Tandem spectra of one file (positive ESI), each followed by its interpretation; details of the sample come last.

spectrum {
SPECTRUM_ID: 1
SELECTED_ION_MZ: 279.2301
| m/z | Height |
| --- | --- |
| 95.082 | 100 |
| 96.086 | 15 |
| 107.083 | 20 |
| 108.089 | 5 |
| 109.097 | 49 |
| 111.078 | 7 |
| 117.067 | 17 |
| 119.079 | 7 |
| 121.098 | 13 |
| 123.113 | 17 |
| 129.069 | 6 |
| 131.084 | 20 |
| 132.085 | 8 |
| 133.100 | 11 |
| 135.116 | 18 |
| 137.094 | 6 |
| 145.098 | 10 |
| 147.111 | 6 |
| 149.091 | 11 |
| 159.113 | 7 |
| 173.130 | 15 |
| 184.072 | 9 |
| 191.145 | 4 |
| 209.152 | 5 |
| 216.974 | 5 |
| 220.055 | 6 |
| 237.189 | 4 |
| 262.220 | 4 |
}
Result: Ion formula probably C18H31O2+. A better scan would help confirm this. Some main peaks are unassigned, so the spectrum may be mixed. RT = 365 s

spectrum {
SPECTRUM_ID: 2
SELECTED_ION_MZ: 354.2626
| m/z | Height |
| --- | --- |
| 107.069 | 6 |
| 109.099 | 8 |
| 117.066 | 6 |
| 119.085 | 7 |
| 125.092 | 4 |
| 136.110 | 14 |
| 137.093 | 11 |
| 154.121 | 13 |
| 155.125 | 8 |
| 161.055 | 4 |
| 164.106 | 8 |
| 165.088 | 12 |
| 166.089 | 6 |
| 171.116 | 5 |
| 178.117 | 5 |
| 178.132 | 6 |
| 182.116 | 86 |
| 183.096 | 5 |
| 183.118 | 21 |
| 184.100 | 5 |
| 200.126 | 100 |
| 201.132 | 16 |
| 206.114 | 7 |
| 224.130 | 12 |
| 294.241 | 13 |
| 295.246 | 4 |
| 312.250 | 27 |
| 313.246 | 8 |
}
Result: Composition C20H36NO4+; not identified further. A better scan would help confirm this. Some main peaks are unassigned, so the spectrum may be mixed. RT = 367 s

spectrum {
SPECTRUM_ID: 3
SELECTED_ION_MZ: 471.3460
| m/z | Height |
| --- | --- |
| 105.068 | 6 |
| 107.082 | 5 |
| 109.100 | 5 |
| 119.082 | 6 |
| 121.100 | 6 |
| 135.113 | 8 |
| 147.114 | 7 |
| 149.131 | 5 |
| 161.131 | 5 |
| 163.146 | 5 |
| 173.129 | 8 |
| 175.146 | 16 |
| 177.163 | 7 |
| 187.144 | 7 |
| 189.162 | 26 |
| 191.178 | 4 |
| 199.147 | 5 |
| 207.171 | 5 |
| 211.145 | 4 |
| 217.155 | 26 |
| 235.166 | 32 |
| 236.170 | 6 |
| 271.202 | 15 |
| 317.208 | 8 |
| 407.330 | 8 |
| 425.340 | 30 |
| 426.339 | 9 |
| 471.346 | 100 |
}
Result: Composition C30H47O4+; not identified further. A better scan would help confirm this. RT = 370 s

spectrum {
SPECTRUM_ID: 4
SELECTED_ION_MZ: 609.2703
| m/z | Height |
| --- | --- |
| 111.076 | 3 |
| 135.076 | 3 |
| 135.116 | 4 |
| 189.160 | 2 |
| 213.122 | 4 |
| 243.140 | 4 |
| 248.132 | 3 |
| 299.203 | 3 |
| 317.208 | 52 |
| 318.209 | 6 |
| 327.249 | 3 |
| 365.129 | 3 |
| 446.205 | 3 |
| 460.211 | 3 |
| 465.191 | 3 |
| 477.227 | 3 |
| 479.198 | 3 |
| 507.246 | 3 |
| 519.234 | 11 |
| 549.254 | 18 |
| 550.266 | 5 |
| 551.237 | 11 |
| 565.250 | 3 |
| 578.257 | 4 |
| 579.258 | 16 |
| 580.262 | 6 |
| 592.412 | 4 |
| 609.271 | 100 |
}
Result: Precursor loses CH2O to 579.258. Low-mass fragments fit 135.116 C10H15+. No confident formula. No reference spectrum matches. RT = 373 s

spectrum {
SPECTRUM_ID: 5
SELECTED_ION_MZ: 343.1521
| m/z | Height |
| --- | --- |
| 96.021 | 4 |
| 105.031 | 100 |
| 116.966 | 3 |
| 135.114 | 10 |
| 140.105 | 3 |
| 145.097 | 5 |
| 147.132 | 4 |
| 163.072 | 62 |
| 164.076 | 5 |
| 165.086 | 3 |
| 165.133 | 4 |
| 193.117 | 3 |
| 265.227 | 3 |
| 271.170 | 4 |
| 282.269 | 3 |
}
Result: Composition C20H23O5+; not identified further. A better scan would help confirm this. Some main peaks are unassigned, so the spectrum may be mixed. RT = 376 s

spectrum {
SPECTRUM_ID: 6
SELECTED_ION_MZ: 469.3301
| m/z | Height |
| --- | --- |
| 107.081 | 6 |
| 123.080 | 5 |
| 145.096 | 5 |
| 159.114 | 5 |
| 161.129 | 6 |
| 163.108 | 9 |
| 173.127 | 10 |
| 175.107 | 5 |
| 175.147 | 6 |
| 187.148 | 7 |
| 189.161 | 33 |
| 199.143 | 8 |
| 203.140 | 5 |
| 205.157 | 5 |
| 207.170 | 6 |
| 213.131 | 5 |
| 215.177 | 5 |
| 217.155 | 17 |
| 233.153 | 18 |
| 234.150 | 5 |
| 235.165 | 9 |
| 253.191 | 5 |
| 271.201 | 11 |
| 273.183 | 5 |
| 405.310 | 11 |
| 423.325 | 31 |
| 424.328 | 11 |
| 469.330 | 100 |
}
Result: Composition C30H45O4+; not identified further. A better scan would help confirm this. RT = 388 s

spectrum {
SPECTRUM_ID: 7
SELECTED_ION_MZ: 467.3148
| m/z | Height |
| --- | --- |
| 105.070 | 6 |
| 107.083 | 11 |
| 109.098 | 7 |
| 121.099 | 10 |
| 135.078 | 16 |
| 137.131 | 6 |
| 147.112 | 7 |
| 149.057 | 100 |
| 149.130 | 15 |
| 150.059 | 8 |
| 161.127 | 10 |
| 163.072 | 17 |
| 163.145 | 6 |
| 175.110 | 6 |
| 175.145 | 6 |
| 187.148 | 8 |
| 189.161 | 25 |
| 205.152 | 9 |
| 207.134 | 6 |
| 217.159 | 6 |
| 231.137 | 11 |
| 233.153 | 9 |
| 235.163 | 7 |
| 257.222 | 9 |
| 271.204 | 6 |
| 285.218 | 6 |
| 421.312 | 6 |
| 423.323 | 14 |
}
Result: Ion formula probably C30H43O4+. A better scan would help confirm this. Some main peaks are unassigned, so the spectrum may be mixed. RT = 389 s

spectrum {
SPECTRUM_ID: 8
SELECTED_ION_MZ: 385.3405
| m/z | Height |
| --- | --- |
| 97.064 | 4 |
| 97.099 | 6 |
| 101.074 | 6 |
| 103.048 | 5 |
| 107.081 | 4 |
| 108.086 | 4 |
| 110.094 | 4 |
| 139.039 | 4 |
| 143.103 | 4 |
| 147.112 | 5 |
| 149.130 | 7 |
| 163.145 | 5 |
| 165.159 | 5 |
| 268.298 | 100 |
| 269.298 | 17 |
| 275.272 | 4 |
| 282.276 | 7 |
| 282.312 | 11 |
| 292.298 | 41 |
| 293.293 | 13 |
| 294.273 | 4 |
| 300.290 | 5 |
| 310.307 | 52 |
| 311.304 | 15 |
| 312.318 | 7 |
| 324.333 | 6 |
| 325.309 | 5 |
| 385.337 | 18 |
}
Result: Ion formula probably C22H45N2O3+. A better scan would help confirm this. RT = 397 s

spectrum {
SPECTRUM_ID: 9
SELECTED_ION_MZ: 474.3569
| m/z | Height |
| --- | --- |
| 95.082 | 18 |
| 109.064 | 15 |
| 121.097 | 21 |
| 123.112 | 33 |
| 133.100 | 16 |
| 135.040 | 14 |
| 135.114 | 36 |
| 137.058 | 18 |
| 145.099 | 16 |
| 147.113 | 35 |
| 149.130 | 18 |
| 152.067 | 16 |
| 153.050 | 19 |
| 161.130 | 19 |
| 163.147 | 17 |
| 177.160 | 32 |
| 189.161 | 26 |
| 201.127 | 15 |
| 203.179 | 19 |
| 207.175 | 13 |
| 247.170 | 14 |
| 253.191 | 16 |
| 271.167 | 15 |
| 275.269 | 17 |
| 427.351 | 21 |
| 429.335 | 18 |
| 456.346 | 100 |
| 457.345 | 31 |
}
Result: Ion formula probably C29H48NO4+. A better scan would help confirm this. Some main peaks are unassigned, so the spectrum may be mixed. RT = 398 s

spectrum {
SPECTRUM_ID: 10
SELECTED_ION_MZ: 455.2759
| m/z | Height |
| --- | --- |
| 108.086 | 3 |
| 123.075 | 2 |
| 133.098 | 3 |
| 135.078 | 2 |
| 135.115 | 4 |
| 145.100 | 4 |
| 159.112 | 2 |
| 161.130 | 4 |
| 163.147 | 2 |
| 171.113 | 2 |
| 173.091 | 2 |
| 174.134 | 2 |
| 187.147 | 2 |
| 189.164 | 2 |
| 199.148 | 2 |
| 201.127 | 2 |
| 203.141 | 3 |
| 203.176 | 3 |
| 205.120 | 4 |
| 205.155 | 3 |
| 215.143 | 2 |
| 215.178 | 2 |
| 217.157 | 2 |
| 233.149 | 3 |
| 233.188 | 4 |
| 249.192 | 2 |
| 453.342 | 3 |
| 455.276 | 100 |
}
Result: Ion formula probably C26H40NaO5+. Confidence 0.57. RT = 398 s.
Assigned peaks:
- 455.276 C26H40NaO5+ (precursor)
- 233.188 C14H26NaO+
- 217.157 C13H22NaO+
- 215.143 C15H19O+
- 205.120 C11H18NaO2+
- 203.141 C12H20NaO+
- 201.127 C14H17O+
- 199.148 C15H19+
- 189.164 C14H21+
- 187.147 C14H19+
- 163.147 C12H19+
- 135.078 C7H12NaO+

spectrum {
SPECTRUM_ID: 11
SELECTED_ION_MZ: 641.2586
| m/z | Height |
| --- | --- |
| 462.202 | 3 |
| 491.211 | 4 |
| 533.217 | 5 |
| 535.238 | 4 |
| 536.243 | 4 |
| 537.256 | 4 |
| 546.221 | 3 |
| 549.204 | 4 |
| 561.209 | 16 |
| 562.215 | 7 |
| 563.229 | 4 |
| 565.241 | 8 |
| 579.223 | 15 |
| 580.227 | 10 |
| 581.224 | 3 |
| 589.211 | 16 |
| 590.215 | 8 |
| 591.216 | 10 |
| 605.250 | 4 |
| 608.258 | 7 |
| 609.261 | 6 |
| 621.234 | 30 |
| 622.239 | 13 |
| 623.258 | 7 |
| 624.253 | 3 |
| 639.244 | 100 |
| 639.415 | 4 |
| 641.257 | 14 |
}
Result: Ion formula probably C35H37N4O8+. RT = 399 s

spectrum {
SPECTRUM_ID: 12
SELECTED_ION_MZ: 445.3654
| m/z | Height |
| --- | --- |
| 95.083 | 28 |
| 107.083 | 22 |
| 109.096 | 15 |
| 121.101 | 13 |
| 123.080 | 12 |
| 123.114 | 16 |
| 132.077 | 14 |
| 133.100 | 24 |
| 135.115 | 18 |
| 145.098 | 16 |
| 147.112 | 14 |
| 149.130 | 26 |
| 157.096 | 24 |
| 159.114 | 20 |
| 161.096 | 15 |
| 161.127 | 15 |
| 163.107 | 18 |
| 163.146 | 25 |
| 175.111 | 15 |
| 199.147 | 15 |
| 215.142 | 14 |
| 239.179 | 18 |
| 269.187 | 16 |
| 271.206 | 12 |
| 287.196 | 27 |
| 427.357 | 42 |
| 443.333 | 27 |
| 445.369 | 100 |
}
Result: Ion formula probably C29H49O3+. Some main peaks are unassigned, so the spectrum may be mixed. RT = 400 s

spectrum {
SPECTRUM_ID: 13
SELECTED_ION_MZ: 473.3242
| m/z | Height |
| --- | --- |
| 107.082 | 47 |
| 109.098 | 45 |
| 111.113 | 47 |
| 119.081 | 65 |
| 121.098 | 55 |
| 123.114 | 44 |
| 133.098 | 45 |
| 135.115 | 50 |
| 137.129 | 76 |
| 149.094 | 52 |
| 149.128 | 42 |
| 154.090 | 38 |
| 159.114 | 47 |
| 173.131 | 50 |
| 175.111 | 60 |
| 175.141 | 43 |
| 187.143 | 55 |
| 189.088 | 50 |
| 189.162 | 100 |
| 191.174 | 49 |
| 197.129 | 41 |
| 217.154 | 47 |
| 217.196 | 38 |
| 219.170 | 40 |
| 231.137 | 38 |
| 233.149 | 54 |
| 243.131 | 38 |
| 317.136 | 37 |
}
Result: Composition C29H45O5+; not identified further. A better scan would help confirm this. Some main peaks are unassigned, so the spectrum may be mixed. RT = 401 s

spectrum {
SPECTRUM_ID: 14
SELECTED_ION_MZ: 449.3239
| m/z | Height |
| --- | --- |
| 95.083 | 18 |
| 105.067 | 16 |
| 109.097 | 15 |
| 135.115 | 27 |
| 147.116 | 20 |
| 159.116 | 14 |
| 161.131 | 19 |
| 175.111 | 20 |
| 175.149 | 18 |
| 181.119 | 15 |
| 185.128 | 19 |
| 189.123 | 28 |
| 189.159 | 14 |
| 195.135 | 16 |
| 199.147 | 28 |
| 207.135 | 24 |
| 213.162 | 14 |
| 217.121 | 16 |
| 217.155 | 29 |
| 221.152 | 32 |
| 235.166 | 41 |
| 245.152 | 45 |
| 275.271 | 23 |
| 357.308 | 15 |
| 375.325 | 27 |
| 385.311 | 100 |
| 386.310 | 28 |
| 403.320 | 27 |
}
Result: Ion formula probably C27H45O5+. A better scan would help confirm this. RT = 406 s

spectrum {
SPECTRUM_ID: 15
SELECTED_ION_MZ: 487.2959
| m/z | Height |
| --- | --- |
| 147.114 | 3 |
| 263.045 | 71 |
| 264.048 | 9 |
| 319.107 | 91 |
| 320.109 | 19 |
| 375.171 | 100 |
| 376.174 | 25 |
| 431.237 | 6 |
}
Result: Composition C29H44O4P+; not identified further. A better scan would help confirm this. RT = 408 s

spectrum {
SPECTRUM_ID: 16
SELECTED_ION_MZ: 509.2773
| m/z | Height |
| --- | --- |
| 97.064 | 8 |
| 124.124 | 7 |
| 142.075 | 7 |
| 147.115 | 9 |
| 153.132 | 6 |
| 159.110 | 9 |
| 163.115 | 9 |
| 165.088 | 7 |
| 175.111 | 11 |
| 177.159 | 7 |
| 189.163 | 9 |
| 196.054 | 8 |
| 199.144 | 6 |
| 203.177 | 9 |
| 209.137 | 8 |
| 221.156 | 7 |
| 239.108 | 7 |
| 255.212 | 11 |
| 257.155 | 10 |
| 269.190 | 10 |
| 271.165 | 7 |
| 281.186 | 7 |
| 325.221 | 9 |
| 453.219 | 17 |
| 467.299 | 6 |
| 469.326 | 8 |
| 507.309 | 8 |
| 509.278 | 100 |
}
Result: Ion formula probably C29H43NaO4P+. This ion alone may not settle the call. RT = 410 s

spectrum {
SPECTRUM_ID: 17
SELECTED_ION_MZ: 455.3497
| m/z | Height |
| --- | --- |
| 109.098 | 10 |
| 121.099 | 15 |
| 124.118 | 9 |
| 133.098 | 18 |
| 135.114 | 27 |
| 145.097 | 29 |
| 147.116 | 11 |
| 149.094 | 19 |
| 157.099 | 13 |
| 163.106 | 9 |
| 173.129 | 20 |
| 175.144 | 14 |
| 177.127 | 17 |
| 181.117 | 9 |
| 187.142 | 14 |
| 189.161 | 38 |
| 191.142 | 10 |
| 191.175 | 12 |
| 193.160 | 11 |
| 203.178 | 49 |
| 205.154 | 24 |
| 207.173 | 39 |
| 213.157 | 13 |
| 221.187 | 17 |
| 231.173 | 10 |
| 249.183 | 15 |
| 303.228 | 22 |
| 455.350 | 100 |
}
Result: Ion formula probably C30H47O3+. A better scan would help confirm this. Some main peaks are unassigned, so the spectrum may be mixed. RT = 411 s

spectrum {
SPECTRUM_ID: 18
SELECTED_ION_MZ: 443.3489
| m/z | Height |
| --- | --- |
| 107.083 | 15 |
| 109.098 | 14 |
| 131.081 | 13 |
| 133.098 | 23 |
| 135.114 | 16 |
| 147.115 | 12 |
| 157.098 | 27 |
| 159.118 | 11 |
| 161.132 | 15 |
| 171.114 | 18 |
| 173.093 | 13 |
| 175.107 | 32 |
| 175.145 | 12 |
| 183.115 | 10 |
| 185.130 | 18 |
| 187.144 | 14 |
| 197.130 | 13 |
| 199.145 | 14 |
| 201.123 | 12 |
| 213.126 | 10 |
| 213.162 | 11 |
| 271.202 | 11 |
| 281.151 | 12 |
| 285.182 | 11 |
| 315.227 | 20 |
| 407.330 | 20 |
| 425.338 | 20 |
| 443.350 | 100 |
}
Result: Ion formula probably C29H47O3+. A better scan would help confirm this. Some main peaks are unassigned, so the spectrum may be mixed. RT = 411 s

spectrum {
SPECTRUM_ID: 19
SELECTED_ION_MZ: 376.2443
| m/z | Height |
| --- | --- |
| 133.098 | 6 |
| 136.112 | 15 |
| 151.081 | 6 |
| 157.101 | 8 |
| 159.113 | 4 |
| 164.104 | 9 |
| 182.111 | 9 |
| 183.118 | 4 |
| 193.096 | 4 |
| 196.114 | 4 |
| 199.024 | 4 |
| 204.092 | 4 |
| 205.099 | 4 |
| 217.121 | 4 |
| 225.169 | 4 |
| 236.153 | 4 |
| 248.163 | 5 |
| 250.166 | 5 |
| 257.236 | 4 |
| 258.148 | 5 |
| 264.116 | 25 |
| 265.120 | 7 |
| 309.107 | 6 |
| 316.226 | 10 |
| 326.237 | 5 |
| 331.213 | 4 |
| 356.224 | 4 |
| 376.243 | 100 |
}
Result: Low-mass fragments fit 157.101 C12H13+, 136.112 C9H14N+. No confident formula. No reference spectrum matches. RT = 412 s

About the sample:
Organism: Atta texana
Instrument: maXis
Setting: fungus garden layer D
Material: fungus garden
Extract: dichloromethane-methanol (2:1)
Method: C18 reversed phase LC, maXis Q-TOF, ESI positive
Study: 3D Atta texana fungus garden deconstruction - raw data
